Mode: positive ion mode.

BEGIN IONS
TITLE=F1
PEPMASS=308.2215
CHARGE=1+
135.1029 4
263.0808 16
290.2102 22 C18H28NO2+ (H2O lost)
308.2211 100 precursor
END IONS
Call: Tentative composition C18H30NO3+. Confidence 0.88. It comes off at 239 s.
Chance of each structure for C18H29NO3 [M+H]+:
O=C(O)CC1(CN2CC3(CCCCC3)CC2=O)CCCCC1 (0.27)
something else (0.73)

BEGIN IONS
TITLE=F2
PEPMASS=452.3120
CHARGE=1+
110.0714 70 C5H8N3+
140.0704 32 C7H10NO2+
156.0766 35 C6H10N3O2+
234.2197 7
406.3079 9 C23H40N3O3+ (CH2O2 lost)
452.3105 100 precursor
END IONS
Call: Likely formula C24H41N3O5 ([M+H]+, ion C24H42N3O5+). Confidence 0.75. It comes off at 242 s.
Chance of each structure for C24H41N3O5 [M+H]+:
O=C(O)CCCCCCCCCCCCCCCCC(=O)NC(Cc1cnc[nH]1)C(=O)O (in silico) (0.22)
something else (0.78)

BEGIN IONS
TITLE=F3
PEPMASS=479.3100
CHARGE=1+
90.0705 4
223.2462 5
339.2900 17 C21H39O3+
393.8709 4
479.3132 100 precursor
END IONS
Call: Likely formula C29H44O4 ([M+Na]+, ion C29H44NaO4+). This ion alone may not settle the call. Confidence 0.77. It comes off at 382 s.

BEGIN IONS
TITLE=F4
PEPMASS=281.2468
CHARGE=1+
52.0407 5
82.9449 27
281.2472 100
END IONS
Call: Tentative composition C18H33O2+. A better scan would help confirm this. It comes off at 411 s.

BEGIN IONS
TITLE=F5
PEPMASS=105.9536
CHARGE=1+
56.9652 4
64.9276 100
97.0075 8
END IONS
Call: Likely inorganic or metal-containing ion. Confidence 0.80. It comes off at 412 s.

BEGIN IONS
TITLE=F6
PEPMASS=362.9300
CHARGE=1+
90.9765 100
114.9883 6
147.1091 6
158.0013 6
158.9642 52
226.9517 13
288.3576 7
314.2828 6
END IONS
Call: Likely salt cluster ion: C2H9O10SNa6+. Confidence 0.97. It comes off at 494 s.

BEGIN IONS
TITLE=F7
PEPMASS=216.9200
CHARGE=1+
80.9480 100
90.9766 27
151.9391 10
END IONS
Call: Likely inorganic or metal-containing ion. Confidence 0.80. It comes off at 508 s.

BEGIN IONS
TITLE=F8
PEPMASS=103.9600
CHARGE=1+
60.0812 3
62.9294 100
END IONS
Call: Likely inorganic or metal-containing ion. Confidence 0.65. It comes off at 559 s.

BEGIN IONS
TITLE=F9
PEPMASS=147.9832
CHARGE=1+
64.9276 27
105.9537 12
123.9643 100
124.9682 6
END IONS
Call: Likely inorganic or metal-containing ion. Confidence 0.80. It comes off at 624 s.

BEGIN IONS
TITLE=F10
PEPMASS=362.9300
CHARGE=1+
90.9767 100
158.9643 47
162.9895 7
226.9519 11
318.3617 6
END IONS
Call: Likely salt cluster ion: C2H9O10SNa6+. Confidence 0.97. It comes off at 640 s.

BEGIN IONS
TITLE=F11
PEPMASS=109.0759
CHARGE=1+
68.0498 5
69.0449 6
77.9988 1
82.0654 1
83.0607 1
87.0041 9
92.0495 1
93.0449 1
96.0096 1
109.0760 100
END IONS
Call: Ion formula C6H9N2+; adduct and structure open. It comes off at 705 s.

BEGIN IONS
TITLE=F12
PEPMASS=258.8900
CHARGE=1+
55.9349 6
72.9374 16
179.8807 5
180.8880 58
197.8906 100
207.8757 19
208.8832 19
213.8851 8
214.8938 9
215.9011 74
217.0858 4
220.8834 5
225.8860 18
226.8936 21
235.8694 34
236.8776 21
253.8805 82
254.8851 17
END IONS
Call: Likely inorganic or metal-containing ion. Confidence 0.80. It comes off at 724 s.

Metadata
Organism or sample type: Rattus
MS platform: Q Exactive
Preparation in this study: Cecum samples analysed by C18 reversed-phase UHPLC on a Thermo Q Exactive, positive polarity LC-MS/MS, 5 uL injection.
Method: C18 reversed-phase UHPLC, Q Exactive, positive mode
Material: cecum
Study: SEED - Rat Cecum
Accession: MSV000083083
